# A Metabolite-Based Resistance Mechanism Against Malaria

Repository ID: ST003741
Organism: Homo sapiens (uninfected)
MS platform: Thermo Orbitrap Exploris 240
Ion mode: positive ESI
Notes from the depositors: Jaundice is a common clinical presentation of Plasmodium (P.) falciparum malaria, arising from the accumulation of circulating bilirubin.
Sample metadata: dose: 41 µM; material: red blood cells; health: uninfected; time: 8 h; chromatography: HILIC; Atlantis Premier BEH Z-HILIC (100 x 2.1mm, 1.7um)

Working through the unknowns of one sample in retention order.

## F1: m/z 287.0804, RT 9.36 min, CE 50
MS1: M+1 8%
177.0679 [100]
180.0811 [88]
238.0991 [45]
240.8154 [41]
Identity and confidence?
Best ion formula, uncertain: C9H21O6P2+. This scan alone may not settle the call.

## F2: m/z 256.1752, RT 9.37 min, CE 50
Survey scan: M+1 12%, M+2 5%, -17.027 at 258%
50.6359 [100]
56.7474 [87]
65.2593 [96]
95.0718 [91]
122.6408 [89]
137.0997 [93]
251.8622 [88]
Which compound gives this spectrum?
The ion is C10H26NO6+. This ion alone may not settle the call. Some main peaks are unassigned, so the spectrum may be mixed.

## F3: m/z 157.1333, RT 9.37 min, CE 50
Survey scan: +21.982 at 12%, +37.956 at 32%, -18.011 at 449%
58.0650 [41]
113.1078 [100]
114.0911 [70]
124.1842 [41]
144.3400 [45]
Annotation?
Ion C8H17N2O+, likely [M+H]+ of C8H16N2O; structure open. (p = 0.91).
Chance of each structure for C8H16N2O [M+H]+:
  C[N+]1([O-])CC2CNCC(C2)C1 (in silico), p=10%
  none of these, p=90%
Fragment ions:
  58.0650: C3H8N+
  113.1078: C6H13N2+
  114.0911: C6H12NO+

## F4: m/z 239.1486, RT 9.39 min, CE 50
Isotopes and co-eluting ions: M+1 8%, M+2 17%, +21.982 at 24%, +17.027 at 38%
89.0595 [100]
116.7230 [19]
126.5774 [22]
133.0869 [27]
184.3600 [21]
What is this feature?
The ion is C10H23O6+. This scan alone may not settle the call. (p = 0.96).
Chance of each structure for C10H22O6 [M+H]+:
  pentaethylene glycol, OCCOCCOCCOCCOCCO, p=42%
  none of these, p=58%
Fragment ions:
  89.0595: C4H9O2+

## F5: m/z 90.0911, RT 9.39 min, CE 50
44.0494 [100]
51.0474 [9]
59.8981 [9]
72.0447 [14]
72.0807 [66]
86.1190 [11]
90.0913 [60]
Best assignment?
Tentatively Dimethylethanolamine, CN(C)CCO (C4H11NO, [M+H]+). Class: Organonitrogen compounds. (p = 0.57) The spectrum may be mixed.
Chance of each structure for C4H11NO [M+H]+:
  Dimethylethanolamine, CN(C)CCO, p=57%
  2-(ethylamino)ethanol, CCNCCO, p=4%
  none of these, p=39%
Fragment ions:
  44.0494: C2H6N+
  72.0807: C4H10N+
  90.0913: C4H12NO+ precursor

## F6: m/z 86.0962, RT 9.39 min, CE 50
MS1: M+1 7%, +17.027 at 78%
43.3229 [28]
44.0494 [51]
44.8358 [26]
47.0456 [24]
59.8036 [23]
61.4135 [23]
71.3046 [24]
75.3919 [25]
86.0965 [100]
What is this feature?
The ion is C5H12N+. This scan alone may not settle the call. Some main peaks are unassigned, so the spectrum may be mixed.

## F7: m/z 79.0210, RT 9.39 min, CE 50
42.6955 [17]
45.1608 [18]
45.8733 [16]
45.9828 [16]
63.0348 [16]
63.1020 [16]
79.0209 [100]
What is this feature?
The ion is C2H7OS+. This scan alone may not settle the call.

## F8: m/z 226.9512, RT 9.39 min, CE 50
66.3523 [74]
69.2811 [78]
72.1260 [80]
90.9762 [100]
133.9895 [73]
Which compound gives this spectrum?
Likely salt cluster ion: C3HO4F3Na3+. This scan alone may not settle the call. (p = 0.95)

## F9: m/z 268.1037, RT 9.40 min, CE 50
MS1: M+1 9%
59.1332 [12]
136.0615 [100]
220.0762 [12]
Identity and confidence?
The ion is C10H14N5O4+. This scan alone may not settle the call. (p = 0.97).
Chance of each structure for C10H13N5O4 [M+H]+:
  2-(hydroxymethyl)-5-(2-imino-1H-purin-9-yl)oxolane-3,4-diol, N=c1nc2c(c[nH]1)ncn2C1OC(CO)C(O)C1O, p=14%
  Adenosine, Nc1ncnc2c1ncn2C1OC(CO)C(O)C1O, p=5%
  2-(6-aminopurin-9-yl)oxane-3,4,5-triol, Nc1ncnc2c1ncn2C1OCC(O)C(O)C1O, p=4%
  none of these, p=77%
Fragment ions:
  136.0615: C5H6N5+

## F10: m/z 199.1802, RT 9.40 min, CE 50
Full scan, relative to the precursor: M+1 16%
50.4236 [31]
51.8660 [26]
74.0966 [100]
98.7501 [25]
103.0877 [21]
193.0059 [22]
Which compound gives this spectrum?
Ion C11H23N2O+, likely [M+H]+ of C11H22N2O; structure open.

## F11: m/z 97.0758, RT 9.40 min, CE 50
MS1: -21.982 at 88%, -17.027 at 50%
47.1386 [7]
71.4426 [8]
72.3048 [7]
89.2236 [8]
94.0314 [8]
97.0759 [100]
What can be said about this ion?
The ion is C5H9N2+. This scan alone may not settle the call.

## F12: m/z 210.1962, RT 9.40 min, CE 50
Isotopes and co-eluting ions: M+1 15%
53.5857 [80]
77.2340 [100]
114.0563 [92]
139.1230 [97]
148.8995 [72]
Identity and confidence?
Best ion formula, uncertain: C12H24N3+. This scan alone may not settle the call. Some main peaks are unassigned, so the spectrum may be mixed.

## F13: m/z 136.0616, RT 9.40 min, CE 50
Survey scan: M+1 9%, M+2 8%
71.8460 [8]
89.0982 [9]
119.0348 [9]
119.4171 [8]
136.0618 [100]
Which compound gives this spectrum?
The ion is C5H6N5+. This scan alone may not settle the call.

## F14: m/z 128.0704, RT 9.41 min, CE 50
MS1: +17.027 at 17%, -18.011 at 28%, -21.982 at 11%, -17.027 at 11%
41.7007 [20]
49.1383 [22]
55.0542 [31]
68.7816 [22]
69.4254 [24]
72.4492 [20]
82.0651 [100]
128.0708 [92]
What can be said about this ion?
The ion is C6H10NO2+. (p = 1.00).
Chance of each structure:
  O=C(O)C1=NCCCC1 as [M+H]+, p=31%
  Isoguvacine, O=C(O)C1=CCNCC1 as [M+H]+, p=7%
  O=C(O)C1CCC(O)CN1 as [M+H-H2O]+, p=4%
  4-Methylene-proline, C=C1CNC(C(=O)O)C1 as [M+H]+, p=4%
  none of these, p=54%
Fragment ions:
  55.0542: C4H7+
  82.0651: C5H8N+
  128.0708: C6H10NO2+ precursor

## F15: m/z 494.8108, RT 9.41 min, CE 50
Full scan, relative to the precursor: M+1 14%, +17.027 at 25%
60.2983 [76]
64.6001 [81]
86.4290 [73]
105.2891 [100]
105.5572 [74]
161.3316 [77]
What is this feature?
Likely inorganic or metal-containing ion. This scan alone may not settle the call. (p = 0.78)

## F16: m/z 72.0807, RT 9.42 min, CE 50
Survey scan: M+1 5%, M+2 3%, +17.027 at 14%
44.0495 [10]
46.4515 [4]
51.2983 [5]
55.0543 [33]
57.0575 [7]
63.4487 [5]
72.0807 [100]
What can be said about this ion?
Ion C4H10N+, likely [M+H]+ of C4H9N; structure open. (p = 0.91).
Chance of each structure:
  Pyrrolidine, C1CCNC1 as [M+H]+, p=21%
  1-amino-2-methylpropan-2-ol, CC(C)(O)CN as [M+H-H2O]+, p=5%
  none of these, p=74%
Fragment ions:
  44.0495: C2H6N+
  55.0543: C4H7+
  72.0807: C4H10N+ precursor

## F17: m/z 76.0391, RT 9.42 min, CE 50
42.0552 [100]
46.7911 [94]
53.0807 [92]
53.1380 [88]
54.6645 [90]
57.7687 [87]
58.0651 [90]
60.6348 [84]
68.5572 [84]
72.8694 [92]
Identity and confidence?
Best ion formula, uncertain: C2H6NO2+. Some main peaks are unassigned, so the spectrum may be mixed.

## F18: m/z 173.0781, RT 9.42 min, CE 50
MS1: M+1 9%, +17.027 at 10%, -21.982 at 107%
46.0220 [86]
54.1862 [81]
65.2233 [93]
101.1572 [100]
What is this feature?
The ion is C6H14NaO4+. This ion alone may not settle the call. Some main peaks are unassigned, so the spectrum may be mixed.

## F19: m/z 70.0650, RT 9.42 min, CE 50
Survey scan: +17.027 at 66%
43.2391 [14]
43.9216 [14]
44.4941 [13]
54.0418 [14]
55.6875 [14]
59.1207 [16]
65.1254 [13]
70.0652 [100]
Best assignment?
The ion is C4H8N+. May be an in-source fragment.

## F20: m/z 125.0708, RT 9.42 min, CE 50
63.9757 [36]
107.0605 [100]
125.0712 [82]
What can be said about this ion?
Ion C6H9N2O+, likely [M+H]+ of C6H8N2O; structure open. This scan alone may not settle the call. (p = 0.91) The spectrum may be mixed.
Chance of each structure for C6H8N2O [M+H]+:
  2,4-diaminophenol, Nc1ccc(O)c(N)c1, p=21%
  4-aminopyridine-3-methanol, Nc1ccncc1CO, p=10%
  1H-1,4-diazepin-2-ylmethanol, OCC1=CN=CC=CN1, p=6%
  5-Methyl-2-pyrazinemethanol, Cc1cnc(CO)cn1, p=4%
  none of these, p=59%
Fragment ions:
  107.0605: C6H7N2+
  125.0712: C6H9N2O+ precursor

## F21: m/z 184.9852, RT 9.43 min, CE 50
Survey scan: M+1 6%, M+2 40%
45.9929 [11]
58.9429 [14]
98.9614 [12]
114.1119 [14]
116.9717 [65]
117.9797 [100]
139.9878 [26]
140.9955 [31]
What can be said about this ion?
Likely inorganic or metal-containing ion. (p = 0.80)

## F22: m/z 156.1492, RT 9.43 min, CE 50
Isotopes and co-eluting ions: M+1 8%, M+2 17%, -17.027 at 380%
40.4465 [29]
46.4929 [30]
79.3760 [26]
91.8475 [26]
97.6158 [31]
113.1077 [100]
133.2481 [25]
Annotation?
The ion is C8H18N3+. This scan alone may not settle the call. Some main peaks are unassigned, so the spectrum may be mixed.

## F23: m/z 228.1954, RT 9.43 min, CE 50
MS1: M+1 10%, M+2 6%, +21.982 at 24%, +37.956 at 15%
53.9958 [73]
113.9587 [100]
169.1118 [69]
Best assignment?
Best ion formula, uncertain: C13H26NO2+. Some main peaks are unassigned, so the spectrum may be mixed.

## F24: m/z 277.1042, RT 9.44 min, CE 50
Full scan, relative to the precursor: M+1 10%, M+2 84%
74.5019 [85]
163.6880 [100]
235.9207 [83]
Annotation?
Best ion formula, uncertain: C10H22KO6+. This ion alone may not settle the call. Some main peaks are unassigned, so the spectrum may be mixed.

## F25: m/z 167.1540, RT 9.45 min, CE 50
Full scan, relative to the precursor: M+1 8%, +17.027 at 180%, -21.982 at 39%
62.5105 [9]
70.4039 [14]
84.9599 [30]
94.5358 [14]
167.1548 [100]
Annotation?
The ion is C10H19N2+. This ion alone may not settle the call.

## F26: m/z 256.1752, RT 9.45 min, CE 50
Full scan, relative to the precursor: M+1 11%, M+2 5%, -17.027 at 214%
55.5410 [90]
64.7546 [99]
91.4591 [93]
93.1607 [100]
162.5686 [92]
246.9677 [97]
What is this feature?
Best ion formula, uncertain: C10H26NO6+. This ion alone may not settle the call. Some main peaks are unassigned, so the spectrum may be mixed.

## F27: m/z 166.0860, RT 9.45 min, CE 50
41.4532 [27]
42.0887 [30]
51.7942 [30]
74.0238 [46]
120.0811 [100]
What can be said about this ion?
Ion C9H12NO2+, likely [M+H]+ of C9H11NO2; structure open. This scan alone may not settle the call. (p = 0.80) The spectrum may be mixed.
Chance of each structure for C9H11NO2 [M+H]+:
  Phenylalanine, NC(Cc1ccccc1)C(=O)O, p=13%
  none of these, p=87%
Fragment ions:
  74.0238: C2H4NO2+
  120.0811: C8H10N+

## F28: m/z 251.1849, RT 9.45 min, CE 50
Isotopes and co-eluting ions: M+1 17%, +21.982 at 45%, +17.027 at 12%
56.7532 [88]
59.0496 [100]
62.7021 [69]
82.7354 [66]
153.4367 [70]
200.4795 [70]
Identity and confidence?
The ion is C12H27O5+. This scan alone may not settle the call. Some main peaks are unassigned, so the spectrum may be mixed.

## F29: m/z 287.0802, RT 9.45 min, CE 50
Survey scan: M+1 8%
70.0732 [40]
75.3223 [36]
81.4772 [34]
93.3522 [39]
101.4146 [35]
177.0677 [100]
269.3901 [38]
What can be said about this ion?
Best ion formula, uncertain: C9H21O6P2+. This scan alone may not settle the call. Some main peaks are unassigned, so the spectrum may be mixed.

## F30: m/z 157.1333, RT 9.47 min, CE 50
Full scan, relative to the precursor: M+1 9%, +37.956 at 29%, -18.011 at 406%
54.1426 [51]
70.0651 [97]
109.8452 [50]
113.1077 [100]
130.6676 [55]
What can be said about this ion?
Ion C8H17N2O+, likely [M+H]+ of C8H16N2O; structure open. (p = 0.79).
Fragment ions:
  70.0651: C4H8N+
  113.1077: C6H13N2+
